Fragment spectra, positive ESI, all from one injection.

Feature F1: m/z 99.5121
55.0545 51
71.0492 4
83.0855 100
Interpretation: No confident formula. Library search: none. Elutes at 410 s.

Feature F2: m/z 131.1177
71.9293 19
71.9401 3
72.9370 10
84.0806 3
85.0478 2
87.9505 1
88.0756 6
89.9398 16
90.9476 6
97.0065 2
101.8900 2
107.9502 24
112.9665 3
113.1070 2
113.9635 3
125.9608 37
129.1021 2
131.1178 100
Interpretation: Composition C6H15N2O+; not identified further. Elutes at 458 s.

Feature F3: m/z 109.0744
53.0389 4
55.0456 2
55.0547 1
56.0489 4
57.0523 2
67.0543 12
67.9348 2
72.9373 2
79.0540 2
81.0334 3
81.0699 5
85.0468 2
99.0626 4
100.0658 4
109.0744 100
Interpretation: Small ions: 81.0699 C6H9+, 79.0540 C6H7+, 67.0543 C5H7+, 55.0547 C4H7+, 53.0389 C4H5+. No confident formula. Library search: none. Elutes at 432 s.

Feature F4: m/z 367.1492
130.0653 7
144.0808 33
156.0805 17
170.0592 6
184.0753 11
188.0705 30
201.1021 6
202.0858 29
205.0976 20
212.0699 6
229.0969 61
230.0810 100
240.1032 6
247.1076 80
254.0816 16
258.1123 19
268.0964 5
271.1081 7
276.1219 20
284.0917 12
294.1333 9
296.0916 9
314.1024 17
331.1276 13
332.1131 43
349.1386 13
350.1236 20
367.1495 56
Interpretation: [M+H]+ of C17H22N2O7; probably 1-beta-D-Glucopyranosyl-L-tryptophan, NC(Cc1cn(C2OC(CO)C(O)C(O)C2O)c2ccccc12)C(=O)O or a near isomer. Elutes at 424 s.
Peak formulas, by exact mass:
367.1495 precursor
350.1236 C17H20NO7+
349.1386 C17H21N2O6+
332.1131 C17H18NO6+
331.1276 C17H19N2O5+
314.1024 C17H16NO5+
296.0916 C17H14NO4+
294.1333 C15H20NO5+
284.0917 C16H14NO4+
276.1219 C15H18NO4+
271.1081 C15H15N2O3+
268.0964 C16H14NO3+
258.1123 C15H16NO3+
254.0816 C15H12NO3+
247.1076 C13H15N2O3+
230.0810 C13H12NO3+
229.0969 C13H13N2O2+
205.0976 C11H13N2O2+
202.0858 C12H12NO2+
201.1021 C12H13N2O+
188.0705 C11H10NO2+
184.0753 C12H10NO+
170.0592 C11H8NO+
156.0805 C11H10N+
144.0808 C10H10N+
130.0653 C9H8N+
Chance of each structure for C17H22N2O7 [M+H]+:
Tryptophan 2-C-mannoside, NC(Cc1c(C2OC(CO)C(O)C(O)C2O)[nH]c2ccccc12)C(=O)O, p=30%
O=C(O)C1Cc2c([nH]c3ccccc23)C(C(O)C(O)C(O)C(O)CO)N1, p=12%
1-beta-D-Glucopyranosyl-L-tryptophan, NC(Cc1cn(C2OC(CO)C(O)C(O)C2O)c2ccccc12)C(=O)O, p=10%
something else, p=48%

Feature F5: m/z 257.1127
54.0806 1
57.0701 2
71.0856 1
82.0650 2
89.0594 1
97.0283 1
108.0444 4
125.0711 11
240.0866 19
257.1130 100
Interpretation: [M+H]+ of C11H16N2O5; best candidate, uncertain: 1-(beta-Ribofuranosyl)-1,4-dihydronicotinamide, NC(=O)C1=CN(C2OC(CO)C(O)C2O)C=CC1. Elutes at 399 s.
Peak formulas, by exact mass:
257.1130 precursor
240.0866 C11H14NO5+
125.0711 C6H9N2O+
108.0444 C6H6NO+
97.0283 C5H5O2+
89.0594 C4H9O2+
82.0650 C5H8N+
71.0856 C5H11+
57.0701 C4H9+
Chance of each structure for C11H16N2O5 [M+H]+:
1-(beta-Ribofuranosyl)-1,4-dihydronicotinamide, NC(=O)C1=CN(C2OC(CO)C(O)C2O)C=CC1, p=57%
NC(=O)C1=CN(C2(O)COC(CO)C2O)C=CC1, p=3%
something else, p=40%

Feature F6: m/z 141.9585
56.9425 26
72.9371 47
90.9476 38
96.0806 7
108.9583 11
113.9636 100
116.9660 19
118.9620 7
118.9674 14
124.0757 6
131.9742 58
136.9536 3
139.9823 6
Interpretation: Reads as inorganic or metal-containing ion. Elutes at 422 s.

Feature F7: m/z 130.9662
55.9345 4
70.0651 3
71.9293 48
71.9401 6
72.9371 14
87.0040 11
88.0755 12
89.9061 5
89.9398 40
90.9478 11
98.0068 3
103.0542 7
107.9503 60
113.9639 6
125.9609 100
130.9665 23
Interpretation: Reads as inorganic or metal-containing ion. Elutes at 449 s.

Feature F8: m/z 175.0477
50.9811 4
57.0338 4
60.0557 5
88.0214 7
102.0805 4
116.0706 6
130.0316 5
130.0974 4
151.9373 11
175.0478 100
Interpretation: Composition C7H8N2NaO2+; not identified further. Another ion of the same compound would help confirm this. Elutes at 386 s.

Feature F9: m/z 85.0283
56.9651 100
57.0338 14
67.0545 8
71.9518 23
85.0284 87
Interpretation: C4H5O2+; most likely C4H4O2 as [M+H]+. No structure assigned. Elutes at 417 s.

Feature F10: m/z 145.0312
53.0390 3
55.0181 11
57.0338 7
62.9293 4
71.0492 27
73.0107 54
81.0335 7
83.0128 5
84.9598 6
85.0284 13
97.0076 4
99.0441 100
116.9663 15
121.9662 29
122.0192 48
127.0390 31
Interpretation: Tentative composition C6H9O2S+. Elutes at 390 s.
Peak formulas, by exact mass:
99.0441 C5H7O2+
85.0284 C4H5O2+
83.0128 C4H3O2+
81.0335 C5H5O+
73.0107 C3H5S+
71.0492 C4H7O+
57.0338 C3H5O+
55.0181 C3H3O+

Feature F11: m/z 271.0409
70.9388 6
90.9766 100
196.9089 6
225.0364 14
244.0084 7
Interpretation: Reads as inorganic or metal-containing ion. Elutes at 454 s.

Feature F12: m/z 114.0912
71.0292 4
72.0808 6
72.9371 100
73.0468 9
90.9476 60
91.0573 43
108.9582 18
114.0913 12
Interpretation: Composition C6H12NO+; not identified further. Another ion of the same compound would help confirm this. Much of the strong signal is not assigned to this ion. Elutes at 440 s.

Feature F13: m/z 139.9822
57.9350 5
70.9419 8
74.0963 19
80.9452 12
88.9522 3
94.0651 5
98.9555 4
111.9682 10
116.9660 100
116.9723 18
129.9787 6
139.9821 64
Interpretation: Reads as inorganic or metal-containing ion. Elutes at 377 s.

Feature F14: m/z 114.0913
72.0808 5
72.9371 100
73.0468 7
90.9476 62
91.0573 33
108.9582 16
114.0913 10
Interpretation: Composition C6H12NO+; not identified further. Another ion of the same compound would help confirm this. Much of the strong signal is not assigned to this ion. Elutes at 400 s.

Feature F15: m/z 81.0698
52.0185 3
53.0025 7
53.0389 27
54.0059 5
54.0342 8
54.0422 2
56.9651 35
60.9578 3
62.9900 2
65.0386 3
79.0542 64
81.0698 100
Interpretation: Tentative composition C6H9+. This spectrum alone may not be enough to confirm it. Elutes at 456 s.

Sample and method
Sample origin: Homo sapiens
This injection: material: plasma (reference material SRM 1950); method: LC-MS/MS positive, data-dependent MS2 setting IE0
Study: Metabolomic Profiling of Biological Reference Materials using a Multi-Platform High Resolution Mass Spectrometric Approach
